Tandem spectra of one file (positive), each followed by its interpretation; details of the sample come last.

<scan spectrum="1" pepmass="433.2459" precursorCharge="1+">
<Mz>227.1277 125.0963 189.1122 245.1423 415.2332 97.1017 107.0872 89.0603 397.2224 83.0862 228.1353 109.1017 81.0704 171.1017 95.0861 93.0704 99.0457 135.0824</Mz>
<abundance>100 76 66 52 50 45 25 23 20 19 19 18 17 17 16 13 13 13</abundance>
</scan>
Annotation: Reads as magnesium adduct ion (MgC18H39N3O5S+). Estimated probability 0.54. RT 4.1 min.

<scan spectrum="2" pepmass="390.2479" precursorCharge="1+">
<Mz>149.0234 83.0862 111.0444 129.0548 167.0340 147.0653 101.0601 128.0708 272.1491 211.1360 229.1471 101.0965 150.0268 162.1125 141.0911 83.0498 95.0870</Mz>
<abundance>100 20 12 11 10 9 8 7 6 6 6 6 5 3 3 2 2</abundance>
<annotation>"C8H5O3+" "C6H11+" "C6H7O2+" "C6H9O3+" "C8H7O4+" "C6H11O4+" "C5H9O2+" "C6H10NO2+" "C13H22NO5+" "" "" "C6H13O+" "" "" "" "" ""</annotation>
</scan>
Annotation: Tentative composition C19H36NO7+. The call may need more than this one scan. Estimated probability 0.52. RT 4.1 min.

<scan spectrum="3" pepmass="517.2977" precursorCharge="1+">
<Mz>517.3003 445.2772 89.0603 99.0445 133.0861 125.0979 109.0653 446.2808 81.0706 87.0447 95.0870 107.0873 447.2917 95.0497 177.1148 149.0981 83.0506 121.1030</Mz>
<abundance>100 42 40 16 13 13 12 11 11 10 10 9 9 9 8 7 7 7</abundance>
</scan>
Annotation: By mass alone: 109.0653 C7H9O+, 99.0445 C5H7O2+, 95.0497 C6H7O+, 89.0603 C4H9O2+, 87.0447 C4H7O2+, 81.0706 C6H9+. Commonly read as 89.0603 (polyethylene glycol unit), though other structures fit. No confident formula. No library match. RT 4.1 min.

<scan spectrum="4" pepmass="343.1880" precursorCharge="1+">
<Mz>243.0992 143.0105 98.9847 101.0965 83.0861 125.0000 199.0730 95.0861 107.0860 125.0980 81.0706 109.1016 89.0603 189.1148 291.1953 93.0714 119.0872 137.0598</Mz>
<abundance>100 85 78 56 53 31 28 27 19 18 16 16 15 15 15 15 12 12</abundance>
<annotation>"C8H20O6P+" "C2H8O5P+" "H4O4P+" "C6H13O+" "C6H11+" "C2H6O4P+" "C6H16O5P+" "C7H11+" "C8H11+" "" "C6H9+" "C8H13+" "C4H9O2+" "" "" "" "" "C8H9O2+"</annotation>
</scan>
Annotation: [M+H]+ of C14H31O7P; best candidate, uncertain: bis(2-butoxyethyl) 2-hydroxyethyl phosphate, CCCCOCCOP(=O)(OCCO)OCCOCCCC. Likely class: Organic phosphoric acids and derivatives. Estimated probability 0.57. RT 4.1 min.
Candidates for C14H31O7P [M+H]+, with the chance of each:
  bis(2-butoxyethyl) 2-hydroxyethyl phosphate, CCCCOCCOP(=O)(OCCO)OCCOCCCC (0.57)
  CCCCOCCOCCOP(=O)(O)OCCOCCCC (in silico) (0.05)
  something else (0.38)

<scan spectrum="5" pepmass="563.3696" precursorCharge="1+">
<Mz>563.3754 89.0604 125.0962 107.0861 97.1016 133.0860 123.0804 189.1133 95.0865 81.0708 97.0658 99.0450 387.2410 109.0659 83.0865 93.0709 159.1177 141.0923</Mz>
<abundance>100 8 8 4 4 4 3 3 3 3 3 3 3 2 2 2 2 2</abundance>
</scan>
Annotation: By mass alone: 159.1177 C12H15+, 125.0962 C8H13O+, 107.0861 C8H11+, 99.0450 C5H7O2+, 97.1016 C7H13+, 89.0604 C4H9O2+, 81.0708 C6H9+. Commonly read as 89.0604 (polyethylene glycol unit), though other structures fit. Candidate ion formulas, none certain: C31H51N2O7+ 0.21. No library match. RT 4.1 min.

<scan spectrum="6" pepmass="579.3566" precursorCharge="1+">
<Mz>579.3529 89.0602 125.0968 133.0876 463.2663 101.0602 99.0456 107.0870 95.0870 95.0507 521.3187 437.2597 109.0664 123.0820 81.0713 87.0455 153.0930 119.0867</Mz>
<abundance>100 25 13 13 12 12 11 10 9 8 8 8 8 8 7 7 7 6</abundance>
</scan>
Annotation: By mass alone: 125.0968 C8H13O+, 101.0602 C5H9O2+, 89.0602 C4H9O2+. Commonly read as 89.0602 (polyethylene glycol unit), though other structures fit. No confident formula. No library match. RT 4.1 min.

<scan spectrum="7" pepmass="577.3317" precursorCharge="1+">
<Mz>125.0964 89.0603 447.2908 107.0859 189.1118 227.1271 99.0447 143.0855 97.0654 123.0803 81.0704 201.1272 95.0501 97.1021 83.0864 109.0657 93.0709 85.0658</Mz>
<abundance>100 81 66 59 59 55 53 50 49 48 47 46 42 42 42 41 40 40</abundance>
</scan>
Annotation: By mass alone: 143.0855 C11H11+, 125.0964 C8H13O+, 109.0657 C7H9O+, 107.0859 C8H11+, 99.0447 C5H7O2+, 97.0654 C6H9O+, 89.0603 C4H9O2+, 83.0864 C6H11+, 81.0704 C6H9+. Commonly read as 89.0603 (polyethylene glycol unit), though other structures fit. No confident formula. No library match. RT 4.2 min.

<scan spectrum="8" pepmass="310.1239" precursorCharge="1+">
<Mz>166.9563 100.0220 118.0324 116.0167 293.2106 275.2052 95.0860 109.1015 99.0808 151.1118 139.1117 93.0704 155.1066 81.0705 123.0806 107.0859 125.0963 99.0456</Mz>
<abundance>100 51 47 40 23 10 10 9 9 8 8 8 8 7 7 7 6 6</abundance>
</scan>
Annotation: By mass alone: 125.0963 C8H13O+, 123.0806 C8H11O+, 109.1015 C8H13+, 107.0859 C8H11+, 99.0808 C6H11O+, 95.0860 C7H11+, 93.0704 C7H9+, 81.0705 C6H9+. No confident formula. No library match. RT 4.2 min.

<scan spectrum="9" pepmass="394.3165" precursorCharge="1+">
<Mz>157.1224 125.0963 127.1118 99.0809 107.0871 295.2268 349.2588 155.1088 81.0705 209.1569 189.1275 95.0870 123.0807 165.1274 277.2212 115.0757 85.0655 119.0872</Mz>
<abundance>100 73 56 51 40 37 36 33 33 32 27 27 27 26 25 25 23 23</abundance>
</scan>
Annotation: Precursor loses C2H7N to 349.2588. By mass alone: 127.1118 C8H15O+, 125.0963 C8H13O+, 123.0807 C8H11O+, 115.0757 C6H11O2+, 99.0809 C6H11O+, 85.0655 C5H9O+, 81.0705 C6H9+. Candidate ion formulas, none certain: C20H44NO6+ 0.41. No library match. RT 4.2 min.

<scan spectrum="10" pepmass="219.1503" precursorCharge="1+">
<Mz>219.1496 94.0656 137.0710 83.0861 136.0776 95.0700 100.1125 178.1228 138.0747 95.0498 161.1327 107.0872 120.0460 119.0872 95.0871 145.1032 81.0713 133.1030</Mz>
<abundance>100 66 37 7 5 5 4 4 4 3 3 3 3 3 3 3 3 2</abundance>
<annotation>"precursor" "C6H8N+" "C7H9N2O+" "C6H11+" "" "" "C6H14N+" "C11H16NO+" "" "C6H7O+" "C12H17+" "" "" "" "" "" "" ""</annotation>
</scan>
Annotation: C13H19N2O+; most likely C13H18N2O as [M+H]+. No structure assigned. Estimated probability 0.86. RT 4.2 min.
Candidates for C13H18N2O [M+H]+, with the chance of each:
  1-cyclohexyl-3-phenylurea, O=C(Nc1ccccc1)NC1CCCCC1 (0.16)
  something else (0.84)

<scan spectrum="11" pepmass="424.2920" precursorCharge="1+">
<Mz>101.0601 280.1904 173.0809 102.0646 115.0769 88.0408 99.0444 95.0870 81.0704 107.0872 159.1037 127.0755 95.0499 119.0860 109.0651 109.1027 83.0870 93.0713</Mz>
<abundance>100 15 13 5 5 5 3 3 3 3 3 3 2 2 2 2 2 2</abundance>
<annotation>"C5H9O2+" "" "C8H13O4+" "" "" "" "" "" "" "" "" "" "" "" "" "" "" ""</annotation>
</scan>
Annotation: Tentative composition C20H42NO8+. Estimated probability 0.65. RT 4.2 min.

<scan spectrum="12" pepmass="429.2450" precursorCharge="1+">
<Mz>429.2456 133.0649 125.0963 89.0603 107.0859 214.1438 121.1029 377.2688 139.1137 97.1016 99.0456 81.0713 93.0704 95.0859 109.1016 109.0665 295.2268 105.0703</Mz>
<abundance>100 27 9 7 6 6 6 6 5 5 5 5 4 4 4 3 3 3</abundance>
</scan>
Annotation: By mass alone: 125.0963 C8H13O+, 109.1016 C8H13+, 107.0859 C8H11+, 105.0703 C8H9+, 97.1016 C7H13+, 95.0859 C7H11+, 93.0704 C7H9+, 89.0603 C4H9O2+. Commonly read as 89.0603 (polyethylene glycol unit), though other structures fit. No confident formula. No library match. RT 4.2 min.

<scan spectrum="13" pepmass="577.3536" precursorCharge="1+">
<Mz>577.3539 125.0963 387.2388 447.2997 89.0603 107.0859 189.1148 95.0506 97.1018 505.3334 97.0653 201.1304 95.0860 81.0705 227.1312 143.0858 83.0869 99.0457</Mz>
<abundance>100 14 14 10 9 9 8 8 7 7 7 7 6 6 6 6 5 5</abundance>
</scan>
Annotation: Tentative composition C40H46N2Na+. This ion alone may not settle the call. RT 4.2 min.

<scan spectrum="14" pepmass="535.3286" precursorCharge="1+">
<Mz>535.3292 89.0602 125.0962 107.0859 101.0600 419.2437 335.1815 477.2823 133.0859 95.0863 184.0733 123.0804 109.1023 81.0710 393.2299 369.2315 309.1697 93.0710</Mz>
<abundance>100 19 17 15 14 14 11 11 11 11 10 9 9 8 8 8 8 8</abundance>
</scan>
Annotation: By mass alone: 125.0962 C8H13O+, 107.0859 C8H11+, 101.0600 C5H9O2+, 95.0863 C7H11+, 89.0602 C4H9O2+. Commonly read as 89.0602 (polyethylene glycol unit), though other structures fit. No confident formula. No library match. RT 4.2 min.

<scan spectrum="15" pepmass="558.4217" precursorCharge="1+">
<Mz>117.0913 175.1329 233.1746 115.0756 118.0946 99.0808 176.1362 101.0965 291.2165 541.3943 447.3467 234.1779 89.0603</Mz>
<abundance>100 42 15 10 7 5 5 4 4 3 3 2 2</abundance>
<annotation>"C6H13O2+" "C9H19O3+" "C12H25O4+" "C6H11O2+" "" "C6H11O+" "" "" "" "" "" "" ""</annotation>
</scan>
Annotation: [M+NH4]+ of C27H56O10; best candidate, uncertain: PPG (9), CC(O)COC(C)COC(C)COC(C)COC(C)COC(C)COC(C)COC(C)COC(C)CO. Estimated probability 0.67. RT 4.2 min.
Candidates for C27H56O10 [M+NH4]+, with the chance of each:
  PPG (9), CC(O)COC(C)COC(C)COC(C)COC(C)COC(C)COC(C)COC(C)COC(C)CO (0.67)
  something else (0.33)

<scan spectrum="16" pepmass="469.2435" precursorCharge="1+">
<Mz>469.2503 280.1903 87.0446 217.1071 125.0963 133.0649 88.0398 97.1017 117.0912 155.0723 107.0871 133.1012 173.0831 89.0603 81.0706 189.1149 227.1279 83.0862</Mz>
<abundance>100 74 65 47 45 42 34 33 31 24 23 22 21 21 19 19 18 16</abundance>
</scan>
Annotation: By mass alone: 125.0963 C8H13O+, 117.0912 C6H13O2+, 97.1017 C7H13+, 89.0603 C4H9O2+, 88.0398 C3H6NO2+, 87.0446 C4H7O2+, 83.0862 C6H11+, 81.0706 C6H9+. Commonly read as 89.0603 (polyethylene glycol unit), though other structures fit. No confident formula. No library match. RT 4.2 min.

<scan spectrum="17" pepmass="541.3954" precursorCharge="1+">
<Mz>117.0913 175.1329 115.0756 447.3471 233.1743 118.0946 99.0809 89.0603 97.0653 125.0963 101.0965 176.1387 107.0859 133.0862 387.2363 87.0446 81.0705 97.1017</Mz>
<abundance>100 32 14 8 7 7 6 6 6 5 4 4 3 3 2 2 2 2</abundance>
<annotation>"C6H13O2+" "C9H19O3+" "C6H11O2+" "" "C12H25O4+" "" "C6H11O+" "C4H9O2+" "C6H9O+" "C8H13O+" "C6H13O+" "" "" "" "" "" "" ""</annotation>
</scan>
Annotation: [M+H]+ of C27H56O10; best candidate, uncertain: PPG (9), CC(O)COC(C)COC(C)COC(C)COC(C)COC(C)COC(C)COC(C)COC(C)CO. Estimated probability 0.65. RT 4.2 min.
Candidates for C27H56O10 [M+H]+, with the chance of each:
  PPG (9), CC(O)COC(C)COC(C)COC(C)COC(C)COC(C)COC(C)COC(C)COC(C)CO (0.65)
  something else (0.35)

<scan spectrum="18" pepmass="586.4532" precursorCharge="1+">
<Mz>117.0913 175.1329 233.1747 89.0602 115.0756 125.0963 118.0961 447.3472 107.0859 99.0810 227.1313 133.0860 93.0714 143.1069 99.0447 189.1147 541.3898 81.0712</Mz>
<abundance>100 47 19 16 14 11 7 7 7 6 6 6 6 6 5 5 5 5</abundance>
<annotation>"C6H13O2+" "C9H19O3+" "C12H25O4+" "C4H9O2+" "C6H11O2+" "C8H13O+" "" "" "C8H11+" "C6H11O+" "" "" "" "C8H15O2+" "C5H7O2+" "" "" ""</annotation>
</scan>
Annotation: C29H64NO10+; most likely C29H60O10 as [M+NH4]+. No structure assigned. This scan alone may not settle the call. Estimated probability 0.81. RT 4.2 min.
Candidates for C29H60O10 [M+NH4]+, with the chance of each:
  CCOCC(C)OCC(C)OCC(C)OCC(C)OCC(C)OCC(C)OCC(C)OCC(C)OCC(C)O (0.28)
  CCOC(C)COC(C)COC(C)COC(C)COC(C)COC(C)COC(C)COC(C)COC(C)CO (0.22)
  something else (0.50)

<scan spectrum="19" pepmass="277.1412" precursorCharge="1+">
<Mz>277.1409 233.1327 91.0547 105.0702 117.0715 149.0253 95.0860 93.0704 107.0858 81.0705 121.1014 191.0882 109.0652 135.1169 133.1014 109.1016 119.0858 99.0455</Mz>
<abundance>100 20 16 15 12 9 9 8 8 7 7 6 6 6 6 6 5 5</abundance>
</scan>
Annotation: By mass alone: 135.1169 C10H15+, 121.1014 C9H13+, 119.0858 C9H11+, 109.1016 C8H13+, 109.0652 C7H9O+, 107.0858 C8H11+, 105.0702 C8H9+, 95.0860 C7H11+, 93.0704 C7H9+, 91.0547 C7H7+, 81.0705 C6H9+. Commonly read as 91.0547 (benzyl or tropylium), though other structures fit. No confident formula. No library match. RT 4.2 min.

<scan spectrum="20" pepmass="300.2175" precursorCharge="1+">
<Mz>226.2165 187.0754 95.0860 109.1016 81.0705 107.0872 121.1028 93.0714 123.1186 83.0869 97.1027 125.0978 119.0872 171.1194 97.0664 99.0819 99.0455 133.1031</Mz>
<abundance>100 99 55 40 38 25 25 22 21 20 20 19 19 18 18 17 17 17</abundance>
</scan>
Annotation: The ion is C16H30NO4+. This scan alone may not settle the call. RT 4.2 min.

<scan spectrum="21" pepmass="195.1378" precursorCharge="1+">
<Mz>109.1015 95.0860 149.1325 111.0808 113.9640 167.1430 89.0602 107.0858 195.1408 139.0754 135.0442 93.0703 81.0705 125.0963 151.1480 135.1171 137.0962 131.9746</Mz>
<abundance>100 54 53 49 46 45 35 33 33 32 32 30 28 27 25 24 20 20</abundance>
<annotation>"C8H13+" "C7H11+" "C11H17+" "C7H11O+" "" "C11H19O+" "" "C8H11+" "" "C8H11O2+" "" "C7H9+" "C6H9+" "C8H13O+" "C11H19+" "C10H15+" "C9H13O+" ""</annotation>
</scan>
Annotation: C12H19O2+; most likely C12H18O2 as [M+H]+. No structure assigned. Estimated probability 0.87. RT 4.2 min.

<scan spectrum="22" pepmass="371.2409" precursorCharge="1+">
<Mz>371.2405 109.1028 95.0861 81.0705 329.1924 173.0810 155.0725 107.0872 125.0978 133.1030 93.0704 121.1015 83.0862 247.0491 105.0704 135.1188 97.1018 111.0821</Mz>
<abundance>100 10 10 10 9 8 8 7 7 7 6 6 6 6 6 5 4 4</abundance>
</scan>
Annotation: By mass alone: 121.1015 C9H13+, 105.0704 C8H9+, 97.1018 C7H13+, 95.0861 C7H11+, 93.0704 C7H9+, 83.0862 C6H11+, 81.0705 C6H9+. No confident formula. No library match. RT 4.2 min.

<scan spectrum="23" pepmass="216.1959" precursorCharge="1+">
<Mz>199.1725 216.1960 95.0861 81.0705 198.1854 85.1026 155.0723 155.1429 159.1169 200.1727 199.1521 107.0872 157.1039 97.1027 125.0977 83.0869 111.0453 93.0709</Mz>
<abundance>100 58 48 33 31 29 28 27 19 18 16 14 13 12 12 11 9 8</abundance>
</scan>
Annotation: The ion is C12H26NO2+. This scan alone may not settle the call. RT 4.2 min.

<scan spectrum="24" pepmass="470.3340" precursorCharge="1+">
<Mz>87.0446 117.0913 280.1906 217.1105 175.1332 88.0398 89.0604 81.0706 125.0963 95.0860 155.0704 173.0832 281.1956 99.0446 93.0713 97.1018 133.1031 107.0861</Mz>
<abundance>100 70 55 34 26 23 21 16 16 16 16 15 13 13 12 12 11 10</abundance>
<annotation>"C4H7O2+" "C6H13O2+" "" "C13H15NO2+•" "C9H19O3+" "" "C4H9O2+" "C6H9+" "C8H13O+" "C7H11+" "C8H11O3+" "C11H11NO+•" "" "C5H7O2+" "" "C7H13+" "" "C8H11+"</annotation>
</scan>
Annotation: Tentative composition C22H48NO9+. This scan alone may not settle the call. Estimated probability 0.80. RT 4.3 min.

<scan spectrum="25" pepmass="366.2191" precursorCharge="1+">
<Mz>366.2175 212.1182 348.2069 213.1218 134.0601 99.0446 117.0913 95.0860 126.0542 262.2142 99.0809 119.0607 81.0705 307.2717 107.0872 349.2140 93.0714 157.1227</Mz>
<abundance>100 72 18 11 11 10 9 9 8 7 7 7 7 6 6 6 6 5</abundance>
<annotation>"precursor" "C13H14N3+" "C22H26N3O+" "" "C8H8NO+" "C5H7O2+" "C6H13O2+" "C7H11+" "C6H8NO2+" "" "C6H11O+" "C7H7N2+" "C6H9+" "" "" "" "" "C9H17O2+"</annotation>
</scan>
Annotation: Tentative composition C22H28N3O2+. Estimated probability 0.64. RT 4.3 min.

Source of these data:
Listed for the study as a whole: Homo sapiens, environmental samples
MS platform: Orbitrap (Q-Exactive)
Study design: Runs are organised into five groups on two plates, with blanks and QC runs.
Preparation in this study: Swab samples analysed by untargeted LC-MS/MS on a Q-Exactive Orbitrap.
This injection: material: swab
